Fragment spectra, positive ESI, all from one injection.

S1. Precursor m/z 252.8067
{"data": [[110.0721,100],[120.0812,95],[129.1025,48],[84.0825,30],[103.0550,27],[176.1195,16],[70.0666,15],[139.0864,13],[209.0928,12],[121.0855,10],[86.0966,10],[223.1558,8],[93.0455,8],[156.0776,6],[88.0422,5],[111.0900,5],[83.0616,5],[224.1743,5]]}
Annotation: No formula scored well. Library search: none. tR 3.3 min.

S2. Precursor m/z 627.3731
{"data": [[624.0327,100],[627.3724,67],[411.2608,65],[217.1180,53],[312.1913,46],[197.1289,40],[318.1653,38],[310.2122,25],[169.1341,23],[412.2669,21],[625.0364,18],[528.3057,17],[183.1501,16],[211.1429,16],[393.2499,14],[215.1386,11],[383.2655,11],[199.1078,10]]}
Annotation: The ion is C29H51N6O9+. Class: Polypeptides. (p = 0.99). tR 3.3 min.
Peaks:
- 627.3724 precursor
- 528.3057 C24H42N5O8+ (C5H9NO lost)
- 318.1653 C11H22N6O5+•
- 211.1429 C9H17N5O+•
- 199.1078 C9H15N2O3+
- 197.1289 C10H17N2O2+
- 183.1501 C10H19N2O+
- 169.1341 C9H17N2O+

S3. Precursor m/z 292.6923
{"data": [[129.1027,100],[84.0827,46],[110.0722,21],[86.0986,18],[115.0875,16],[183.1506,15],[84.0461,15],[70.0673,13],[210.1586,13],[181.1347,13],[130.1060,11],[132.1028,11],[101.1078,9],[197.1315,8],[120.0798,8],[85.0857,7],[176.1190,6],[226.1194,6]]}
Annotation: No formula scored well. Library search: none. tR 3.3 min.

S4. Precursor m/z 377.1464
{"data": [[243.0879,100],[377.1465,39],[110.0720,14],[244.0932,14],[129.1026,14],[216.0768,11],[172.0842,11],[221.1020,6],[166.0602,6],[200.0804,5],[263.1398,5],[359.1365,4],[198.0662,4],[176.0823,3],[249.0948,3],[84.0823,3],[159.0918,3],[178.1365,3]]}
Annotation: [M+H]+ of C17H20N4O6; best candidate, uncertain: Riboflavin, Cc1cc2nc3c(=O)[nH]c(=O)nc-3n(CC(O)C(O)C(O)CO)c2cc1C. (p = 0.68). tR 3.3 min.
Peaks:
- 377.1465 precursor
- 359.1365 C17H19N4O5+ (H2O lost)
- 263.1398 C14H19N2O3+ (C3H2N2O3 lost)
- 221.1020 C9H17O6+ (C8H4N4 lost)
- 216.0768 C11H10N3O2+ (C6H11NO4 lost)
- 198.0662 C11H8N3O+ (C6H13NO5 lost)
- 129.1026 C6H13N2O+
- 110.0720 C5H8N3+
Ranked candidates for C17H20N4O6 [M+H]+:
- Riboflavin, Cc1cc2nc3c(=O)[nH]c(=O)nc-3n(CC(O)C(O)C(O)CO)c2cc1C (68%)
- Cc1cc2nc3[nH]c(=O)n(CC(O)C(O)C(O)CO)c(=O)c3nc2cc1C (10%)
- Cc1cc2nc(-c3nnco3)c(=O)n(CC(O)C(O)C(O)CO)c2cc1C (7%)
- Cc1cccc2c1nc1c(=O)n(C)c(=O)nc-1n2CC(O)C(O)C(O)CO (4%)
- not listed (11%)

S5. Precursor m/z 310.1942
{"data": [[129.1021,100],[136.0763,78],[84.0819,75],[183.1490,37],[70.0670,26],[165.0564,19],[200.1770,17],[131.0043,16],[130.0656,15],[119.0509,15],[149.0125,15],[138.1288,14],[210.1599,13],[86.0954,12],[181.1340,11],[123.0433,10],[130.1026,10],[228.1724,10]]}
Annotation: By mass alone: 138.1288 C9H16N+, 136.0763 C8H10NO+. Commonly read as 136.0763 (tyrosine immonium), though other structures fit. No formula scored well. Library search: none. tR 3.4 min.

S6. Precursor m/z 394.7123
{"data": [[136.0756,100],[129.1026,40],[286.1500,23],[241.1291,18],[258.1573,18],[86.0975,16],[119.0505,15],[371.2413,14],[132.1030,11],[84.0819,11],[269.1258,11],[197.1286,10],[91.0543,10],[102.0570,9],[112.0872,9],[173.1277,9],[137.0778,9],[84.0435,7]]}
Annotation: By mass alone: 132.1030 C6H14NO2+, 129.1026 C6H13N2O+, 112.0872 C5H10N3+, 91.0543 C7H7+, 86.0975 C5H12N+, 84.0819 C5H10N+. Commonly read as 86.0975 (leucine or isoleucine immonium), though other structures fit. No formula scored well. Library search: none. tR 3.4 min.

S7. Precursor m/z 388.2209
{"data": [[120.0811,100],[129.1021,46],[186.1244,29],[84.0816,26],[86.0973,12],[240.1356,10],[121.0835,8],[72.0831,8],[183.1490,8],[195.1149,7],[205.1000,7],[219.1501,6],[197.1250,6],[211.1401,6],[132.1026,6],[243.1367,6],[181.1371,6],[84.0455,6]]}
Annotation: By mass alone: 132.1026 C6H14NO2+, 120.0811 C8H10N+, 86.0973 C5H12N+, 84.0816 C5H10N+. Commonly read as 120.0811 (phenylalanine immonium), 84.0816 (lysine or pipecolate immonium), though other structures fit. No formula scored well. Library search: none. tR 3.4 min.

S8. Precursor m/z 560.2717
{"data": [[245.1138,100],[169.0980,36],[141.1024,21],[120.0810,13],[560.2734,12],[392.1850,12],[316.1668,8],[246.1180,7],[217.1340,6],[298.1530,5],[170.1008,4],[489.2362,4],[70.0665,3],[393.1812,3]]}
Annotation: Likely CC(N)C(=O)N1CCCC1C(=O)NC(Cc1ccccc1)C(=O)N1CCCC1C(=O)NC(CCC(=O)O)C(=O)O or a close isomer (C27H37N5O8, [M+H]+). Class: Polypeptides. (p = 0.78). tR 3.4 min.
Peaks:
- 560.2734 precursor
- 316.1668 C17H22N3O3+
- 298.1530 C12H20N5O4+
- 245.1138 C10H17N2O5+
- 217.1340 C13H17N2O+
- 169.0980 C8H13N2O2+
- 141.1024 C7H13N2O+
- 120.0810 C8H10N+
Ranked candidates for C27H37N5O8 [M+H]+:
- CC(N)C(=O)N1CCCC1C(=O)NC(Cc1ccccc1)C(=O)N1CCCC1C(=O)NC(CCC(=O)O)C(=O)O (78%)
- not listed (22%)

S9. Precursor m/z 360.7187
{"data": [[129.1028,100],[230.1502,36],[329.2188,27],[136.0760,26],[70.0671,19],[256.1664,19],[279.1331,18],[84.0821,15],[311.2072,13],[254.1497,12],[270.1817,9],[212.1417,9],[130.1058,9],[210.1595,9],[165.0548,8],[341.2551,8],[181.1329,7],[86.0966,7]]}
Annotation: By mass alone: 129.1028 C6H13N2O+, 86.0966 C5H12N+. No formula scored well. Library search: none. tR 3.5 min.

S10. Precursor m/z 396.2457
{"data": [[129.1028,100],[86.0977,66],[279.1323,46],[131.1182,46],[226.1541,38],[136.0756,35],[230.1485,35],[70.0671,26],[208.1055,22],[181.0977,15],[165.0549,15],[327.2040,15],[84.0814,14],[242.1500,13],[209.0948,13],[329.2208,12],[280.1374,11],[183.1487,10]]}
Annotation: By mass alone: 129.1028 C6H13N2O+, 84.0814 C5H10N+. No formula scored well. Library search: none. tR 3.5 min.

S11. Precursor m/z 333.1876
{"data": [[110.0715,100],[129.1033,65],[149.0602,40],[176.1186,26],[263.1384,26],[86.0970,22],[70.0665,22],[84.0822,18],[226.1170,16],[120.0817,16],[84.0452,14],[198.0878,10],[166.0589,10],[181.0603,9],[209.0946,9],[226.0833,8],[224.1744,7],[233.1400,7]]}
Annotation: By mass alone: 129.1033 C6H13N2O+, 120.0817 C8H10N+, 110.0715 C5H8N3+, 86.0970 C5H12N+, 84.0452 C4H6NO+. Commonly read as 120.0817 (phenylalanine immonium), 110.0715 (histidine immonium), 86.0970 (leucine or isoleucine immonium), though other structures fit. No formula scored well. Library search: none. tR 3.5 min.

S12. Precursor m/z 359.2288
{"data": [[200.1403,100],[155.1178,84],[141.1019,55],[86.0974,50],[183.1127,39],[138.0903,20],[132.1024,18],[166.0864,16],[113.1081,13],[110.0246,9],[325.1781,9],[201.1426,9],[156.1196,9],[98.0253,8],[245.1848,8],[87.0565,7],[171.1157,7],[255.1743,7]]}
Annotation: Ion C16H31N4O5+, likely [M+H]+ of C16H30N4O5; structure open. Class: Polypeptides. (p = 1.00). tR 3.5 min.
Peaks:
- 200.1403 C9H18N3O2+ (C7H13NO3 lost)
- 183.1127 C9H15N2O2+ (C7H16N2O3 lost)
- 166.0864 C9H12NO2+ (C7H19N3O3 lost)
- 155.1178 C8H15N2O+
- 141.1019 C7H13N2O+
- 138.0903 C6H10N4+•
- 132.1024 C6H14NO2+
- 113.1081 C6H13N2+
- 110.0246 C5H4NO2+
- 87.0565 C3H7N2O+
- 86.0974 C5H12N+
Ranked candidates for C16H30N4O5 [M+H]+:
- Asn-Leu-Leu, CC(C)CC(NC(=O)C(CC(C)C)NC(=O)C(N)CC(N)=O)C(=O)O (30%)
- not listed (70%)

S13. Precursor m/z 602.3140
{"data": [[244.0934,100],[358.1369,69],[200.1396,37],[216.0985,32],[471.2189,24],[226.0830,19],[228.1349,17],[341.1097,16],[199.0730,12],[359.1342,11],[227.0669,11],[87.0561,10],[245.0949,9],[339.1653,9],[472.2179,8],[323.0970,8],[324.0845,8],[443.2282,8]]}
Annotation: Tentatively CC(C)CC(NC(=O)C(CC(C)C)NC(=O)C(CC(N)=O)NC(=O)C(CCC(=O)O)NC(=O)C(N)CC(N)=O)C(=O)O or a related isomer (C25H43N7O10, [M+H]+). (p = 0.52). tR 3.6 min.
Peaks:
- 359.1342 C16H23O9+
- 358.1369 C13H20N5O7+
- 341.1097 C13H17N4O7+
- 339.1653 C14H27O9+
- 244.0934 C9H14N3O5+
- 228.1349 C10H18N3O3+
- 227.0669 C9H11N2O5+
- 226.0830 C9H12N3O4+
- 216.0985 C8H14N3O4+
- 200.1396 C9H18N3O2+
- 87.0561 C3H7N2O+
Ranked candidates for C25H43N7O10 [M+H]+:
- CC(C)CC(NC(=O)C(CC(C)C)NC(=O)C(CC(N)=O)NC(=O)C(CCC(=O)O)NC(=O)C(N)CC(N)=O)C(=O)O (18%)
- CCC(C)C(NC(=O)C(CC(N)=O)NC(=O)C(CCC(=O)O)NC(=O)C(N)CC(N)=O)C(=O)NC(CC(C)C)C(=O)O (in silico) (3%)
- not listed (79%)

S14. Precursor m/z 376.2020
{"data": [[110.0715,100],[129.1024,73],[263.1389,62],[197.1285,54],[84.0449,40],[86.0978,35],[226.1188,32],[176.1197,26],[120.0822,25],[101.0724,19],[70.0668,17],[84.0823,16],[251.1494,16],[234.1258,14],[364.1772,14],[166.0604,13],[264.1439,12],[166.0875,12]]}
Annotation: By mass alone: 166.0875 C9H12NO2+, 110.0715 C5H8N3+, 84.0449 C4H6NO+. Commonly read as 110.0715 (histidine immonium), 84.0449 (glutamate or glutamine fragment), though other structures fit. No formula scored well. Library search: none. tR 3.7 min.

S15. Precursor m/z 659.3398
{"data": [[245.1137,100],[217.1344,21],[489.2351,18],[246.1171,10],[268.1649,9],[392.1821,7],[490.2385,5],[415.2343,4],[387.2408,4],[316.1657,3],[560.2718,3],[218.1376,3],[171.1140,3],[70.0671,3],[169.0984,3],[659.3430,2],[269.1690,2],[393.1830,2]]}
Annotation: Likely CC(NC(=O)C(N)C(C)C)C(=O)N1CCCC1C(=O)NC(Cc1ccccc1)C(=O)N1CCCC1C(=O)NC(CCC(=O)O)C(=O)O or a close isomer (C32H46N6O9, [M+H]+). Class: Carboxylic acids and derivatives. (p = 0.80). tR 3.7 min.
Peaks:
- 659.3430 precursor
- 489.2351 C24H33N4O7+ (C8H14N2O2 lost)
- 392.1821 C19H26N3O6+
- 245.1137 C10H17N2O5+
- 217.1344 C13H17N2O+
Ranked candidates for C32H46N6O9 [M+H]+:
- CC(NC(=O)C(N)C(C)C)C(=O)N1CCCC1C(=O)NC(Cc1ccccc1)C(=O)N1CCCC1C(=O)NC(CCC(=O)O)C(=O)O (80%)
- not listed (20%)

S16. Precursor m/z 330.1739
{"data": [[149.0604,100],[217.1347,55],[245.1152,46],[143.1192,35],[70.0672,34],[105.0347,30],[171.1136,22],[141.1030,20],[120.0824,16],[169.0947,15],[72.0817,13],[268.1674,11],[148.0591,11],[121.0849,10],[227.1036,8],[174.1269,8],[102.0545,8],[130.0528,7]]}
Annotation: By mass alone: 171.1136 C8H15N2O2+, 141.1030 C7H13N2O+, 102.0545 C4H8NO2+, 72.0817 C4H10N+. No formula scored well. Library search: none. tR 3.7 min.

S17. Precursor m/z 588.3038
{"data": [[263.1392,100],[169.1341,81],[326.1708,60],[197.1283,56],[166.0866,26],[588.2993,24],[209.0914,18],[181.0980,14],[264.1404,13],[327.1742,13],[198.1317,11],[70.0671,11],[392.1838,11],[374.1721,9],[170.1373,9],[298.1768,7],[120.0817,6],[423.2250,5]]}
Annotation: Likely CC(C)C(NC(=O)C1CCCN1)C(=O)NC(CCC(=O)O)C(=O)N1CCCC1C(=O)NC(Cc1ccccc1)C(=O)O or a close isomer (C29H41N5O8, [M+H]+). Class: Polypeptides. (p = 0.80). tR 3.8 min.
Peaks:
- 588.2993 precursor
- 423.2250 C20H31N4O6+ (C9H11NO2 lost)
- 392.1838 C19H26N3O6+ (C10H16N2O2 lost)
- 374.1721 C19H24N3O5+
- 326.1708 C15H24N3O5+
- 298.1768 C14H24N3O4+
- 263.1392 C14H19N2O3+
- 209.0914 C8H11N5O2+•
- 197.1283 C10H17N2O2+
- 181.0980 C9H13N2O2+
- 169.1341 C9H17N2O+
- 166.0866 C9H12NO2+
- 120.0817 C8H10N+
Ranked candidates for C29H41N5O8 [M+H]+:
- CC(C)C(NC(=O)C1CCCN1)C(=O)NC(CCC(=O)O)C(=O)N1CCCC1C(=O)NC(Cc1ccccc1)C(=O)O (80%)
- not listed (20%)

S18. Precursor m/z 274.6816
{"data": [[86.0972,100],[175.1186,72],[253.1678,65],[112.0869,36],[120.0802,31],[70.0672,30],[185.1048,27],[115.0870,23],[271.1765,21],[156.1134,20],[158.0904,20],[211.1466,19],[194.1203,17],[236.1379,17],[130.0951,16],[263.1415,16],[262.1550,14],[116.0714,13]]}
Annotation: No formula scored well. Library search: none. tR 3.8 min.

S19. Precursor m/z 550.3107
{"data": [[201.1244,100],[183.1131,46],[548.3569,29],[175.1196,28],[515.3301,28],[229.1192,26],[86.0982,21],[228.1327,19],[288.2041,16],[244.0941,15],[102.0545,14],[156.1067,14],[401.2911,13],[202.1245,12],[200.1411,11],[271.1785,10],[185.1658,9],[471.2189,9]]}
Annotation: Ion formula probably C24H50NNaO9P+. Another ion of the same compound would help confirm this. tR 3.8 min.

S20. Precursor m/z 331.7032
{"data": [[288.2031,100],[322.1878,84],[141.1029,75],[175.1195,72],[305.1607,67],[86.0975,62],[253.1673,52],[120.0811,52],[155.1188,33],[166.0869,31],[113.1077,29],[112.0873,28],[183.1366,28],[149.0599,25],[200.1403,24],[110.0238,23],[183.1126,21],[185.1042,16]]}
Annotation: By mass alone: 120.0811 C8H10N+, 113.1077 C6H13N2+, 112.0873 C5H10N3+, 110.0238 C5H4NO2+, 86.0975 C5H12N+. Commonly read as 120.0811 (phenylalanine immonium), 86.0975 (leucine or isoleucine immonium), though other structures fit. No formula scored well. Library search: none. tR 4.0 min.

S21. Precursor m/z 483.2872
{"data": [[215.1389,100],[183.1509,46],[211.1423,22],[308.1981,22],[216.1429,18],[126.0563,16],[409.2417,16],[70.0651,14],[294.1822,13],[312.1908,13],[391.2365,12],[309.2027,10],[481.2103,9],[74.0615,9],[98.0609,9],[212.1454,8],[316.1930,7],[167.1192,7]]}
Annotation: By mass alone: 167.1192 C9H15N2O+, 98.0609 C5H8NO+, 70.0651 C4H8N+. No formula scored well. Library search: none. tR 4.0 min.

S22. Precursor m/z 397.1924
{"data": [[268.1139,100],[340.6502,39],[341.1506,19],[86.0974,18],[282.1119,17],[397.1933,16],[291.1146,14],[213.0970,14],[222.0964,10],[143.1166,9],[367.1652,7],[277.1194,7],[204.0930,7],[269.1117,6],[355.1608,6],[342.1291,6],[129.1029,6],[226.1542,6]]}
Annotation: By mass alone: 129.1029 C6H13N2O+, 86.0974 C5H12N+. Commonly read as 86.0974 (leucine or isoleucine immonium), though other structures fit. No formula scored well. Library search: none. tR 4.0 min.

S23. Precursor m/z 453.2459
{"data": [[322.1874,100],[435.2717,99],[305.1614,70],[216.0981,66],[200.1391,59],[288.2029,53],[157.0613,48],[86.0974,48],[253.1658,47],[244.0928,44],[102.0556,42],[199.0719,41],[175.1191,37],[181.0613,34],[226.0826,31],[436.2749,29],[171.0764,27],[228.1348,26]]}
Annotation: By mass alone: 171.0764 C7H11N2O3+, 157.0613 C6H9N2O3+, 102.0556 C4H8NO2+, 86.0974 C5H12N+. Commonly read as 86.0974 (leucine or isoleucine immonium), though other structures fit. No formula scored well. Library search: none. tR 4.0 min.

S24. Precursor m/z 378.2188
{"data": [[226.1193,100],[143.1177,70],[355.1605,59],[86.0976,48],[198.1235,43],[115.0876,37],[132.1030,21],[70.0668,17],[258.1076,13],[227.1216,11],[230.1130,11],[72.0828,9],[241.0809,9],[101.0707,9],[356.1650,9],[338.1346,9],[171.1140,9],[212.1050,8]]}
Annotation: By mass alone: 132.1030 C6H14NO2+, 115.0876 C5H11N2O+, 101.0707 C4H9N2O+, 86.0976 C5H12N+. Commonly read as 86.0976 (leucine or isoleucine immonium), though other structures fit. No formula scored well. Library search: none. tR 4.0 min.

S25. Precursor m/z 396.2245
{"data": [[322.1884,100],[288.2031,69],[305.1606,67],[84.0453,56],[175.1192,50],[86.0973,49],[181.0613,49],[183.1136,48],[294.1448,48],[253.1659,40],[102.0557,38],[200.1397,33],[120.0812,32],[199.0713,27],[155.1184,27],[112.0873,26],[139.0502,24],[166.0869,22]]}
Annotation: Neutral losses: C3H9NO2 to 305.1606. By mass alone: 155.1184 C8H15N2O+, 139.0502 C6H7N2O2+, 120.0812 C8H10N+, 112.0873 C5H10N3+, 102.0557 C4H8NO2+, 86.0973 C5H12N+, 84.0453 C4H6NO+. Commonly read as 120.0812 (phenylalanine immonium), 86.0973 (leucine or isoleucine immonium), 84.0453 (glutamate or glutamine fragment), though other structures fit. Tentative formulas, best first: C18H30N5O5+ (100% of fragment height). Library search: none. tR 4.1 min.

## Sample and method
Source given for the study: food metagenome
MS platform: maXis
Preparation in this study: Ethanol extraction of food and beverage samples; C18 reversed-phase UHPLC; Bruker maXis Impact Q-TOF; positive polarity LC-MS/MS with ramped collision energies.
Sample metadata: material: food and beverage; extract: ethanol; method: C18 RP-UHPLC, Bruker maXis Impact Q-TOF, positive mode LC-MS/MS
Data set: Global Foodomics dataset 3500
Repository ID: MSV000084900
